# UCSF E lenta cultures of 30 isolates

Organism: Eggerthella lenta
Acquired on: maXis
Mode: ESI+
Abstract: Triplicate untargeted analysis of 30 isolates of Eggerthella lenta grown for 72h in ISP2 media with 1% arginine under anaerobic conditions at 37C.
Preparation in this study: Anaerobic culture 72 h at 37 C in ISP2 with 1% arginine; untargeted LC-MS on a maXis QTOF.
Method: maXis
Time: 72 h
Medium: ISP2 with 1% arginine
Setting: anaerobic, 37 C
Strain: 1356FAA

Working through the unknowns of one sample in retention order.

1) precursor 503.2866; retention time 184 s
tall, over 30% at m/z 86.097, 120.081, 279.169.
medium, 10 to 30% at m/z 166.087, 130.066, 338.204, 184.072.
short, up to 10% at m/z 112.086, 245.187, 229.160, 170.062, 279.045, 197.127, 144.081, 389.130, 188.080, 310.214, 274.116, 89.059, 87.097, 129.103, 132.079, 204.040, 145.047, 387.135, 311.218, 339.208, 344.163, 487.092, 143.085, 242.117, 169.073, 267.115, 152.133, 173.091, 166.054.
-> Ion formula probably C26H39N4O6+.
Peaks:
- 86.097 C5H12N+
- 120.081 C8H10N+
- 129.103 C6H13N2O+
- 130.066 C9H8N+
- 144.081 C10H10N+
- 166.087 C9H12NO2+
- 184.072 C7H10N3O3+
- 204.040 C9H6N3O3+
- 229.160 C16H21O+
- 245.187 C12H25N2O3+
- 267.115 C16H15N2O2+
- 279.169 C15H23N2O3+
- 310.214 C16H28N3O3+
- 311.218 C13H31N2O6+

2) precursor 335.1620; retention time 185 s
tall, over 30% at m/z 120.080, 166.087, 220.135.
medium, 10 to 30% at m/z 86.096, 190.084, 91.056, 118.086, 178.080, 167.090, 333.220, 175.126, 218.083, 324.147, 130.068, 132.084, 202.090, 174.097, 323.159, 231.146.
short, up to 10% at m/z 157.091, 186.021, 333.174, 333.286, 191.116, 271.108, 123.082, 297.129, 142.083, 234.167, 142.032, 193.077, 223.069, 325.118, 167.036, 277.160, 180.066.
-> Ion formula probably C17H23N2O5+. A better scan would help confirm this.
Peaks:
- 118.086 C5H12NO2+
- 120.080 C8H10N+
- 166.087 C9H12NO2+
- 180.066 C9H10NO3+
- 218.083 C12H12NO3+
- 220.135 C13H18NO2+
- 271.108 C15H15N2O3+ loss of C2H8O2

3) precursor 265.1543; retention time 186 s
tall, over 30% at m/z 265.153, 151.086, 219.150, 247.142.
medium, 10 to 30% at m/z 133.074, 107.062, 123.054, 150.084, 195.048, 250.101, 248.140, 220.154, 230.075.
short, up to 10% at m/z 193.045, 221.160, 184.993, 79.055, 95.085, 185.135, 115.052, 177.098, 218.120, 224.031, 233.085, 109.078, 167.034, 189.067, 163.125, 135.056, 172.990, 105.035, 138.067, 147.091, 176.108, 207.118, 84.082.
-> By mass alone: 95.085 C7H11+, 79.055 C6H7+. No confident formula. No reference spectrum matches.

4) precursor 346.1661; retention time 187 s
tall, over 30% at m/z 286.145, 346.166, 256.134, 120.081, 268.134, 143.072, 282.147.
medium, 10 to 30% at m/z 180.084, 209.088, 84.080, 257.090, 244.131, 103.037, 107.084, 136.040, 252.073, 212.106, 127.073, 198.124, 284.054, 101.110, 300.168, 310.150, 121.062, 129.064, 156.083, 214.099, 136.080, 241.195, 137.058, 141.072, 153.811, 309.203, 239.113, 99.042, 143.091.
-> Ion formula probably C19H24NO5+.

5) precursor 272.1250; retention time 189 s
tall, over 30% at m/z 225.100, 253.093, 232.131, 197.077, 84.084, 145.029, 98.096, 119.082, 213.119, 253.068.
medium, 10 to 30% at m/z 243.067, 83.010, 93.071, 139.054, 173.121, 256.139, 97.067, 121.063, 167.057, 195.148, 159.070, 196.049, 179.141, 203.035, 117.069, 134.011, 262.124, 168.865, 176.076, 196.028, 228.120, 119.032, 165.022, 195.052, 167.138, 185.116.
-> Ion formula probably C14H19NNaO3+. Another ion of the same compound would help confirm this.

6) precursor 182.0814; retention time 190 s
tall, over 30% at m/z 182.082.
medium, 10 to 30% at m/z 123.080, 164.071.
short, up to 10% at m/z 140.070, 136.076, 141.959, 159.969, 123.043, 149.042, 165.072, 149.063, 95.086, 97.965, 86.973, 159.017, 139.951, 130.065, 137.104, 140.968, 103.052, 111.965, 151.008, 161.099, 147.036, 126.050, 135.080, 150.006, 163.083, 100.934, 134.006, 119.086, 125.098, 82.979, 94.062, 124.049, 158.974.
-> C9H12NO3+; most likely C9H11NO3 as [M+H]+. No structure assigned.
Candidates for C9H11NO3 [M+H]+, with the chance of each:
- Adrenalone, CNCC(=O)c1ccc(O)c(O)c1 25%
- 3-(1-ethenyl-3-oxopyrrolidin-2-yl)prop-2-enoic acid, C=CN1CCC(=O)C1C=CC(=O)O 4%
- something else 71%
Peaks:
- 95.086 C7H11+ loss of C2HNO3
- 123.080 C8H11O+ loss of CHNO2
- 136.076 C8H10NO+ loss of CH2O2
- 164.071 C9H10NO2+ loss of H2O
- 182.082 precursor

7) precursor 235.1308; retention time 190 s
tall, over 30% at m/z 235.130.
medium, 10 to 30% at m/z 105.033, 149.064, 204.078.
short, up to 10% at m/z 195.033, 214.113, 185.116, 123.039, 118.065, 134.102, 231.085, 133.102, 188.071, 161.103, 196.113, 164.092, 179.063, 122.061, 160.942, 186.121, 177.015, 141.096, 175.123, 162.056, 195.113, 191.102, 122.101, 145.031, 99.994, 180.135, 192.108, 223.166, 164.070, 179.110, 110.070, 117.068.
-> The ion is C12H20NaO3+. Another ion of the same compound would help confirm this.

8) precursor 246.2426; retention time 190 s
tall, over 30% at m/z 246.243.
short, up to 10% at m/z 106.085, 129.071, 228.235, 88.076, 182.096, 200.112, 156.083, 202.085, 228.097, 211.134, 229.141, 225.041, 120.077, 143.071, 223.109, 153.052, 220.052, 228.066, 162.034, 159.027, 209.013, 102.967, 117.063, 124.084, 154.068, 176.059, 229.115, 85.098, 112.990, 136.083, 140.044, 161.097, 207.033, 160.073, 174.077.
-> Ion formula probably C14H32NO2+.
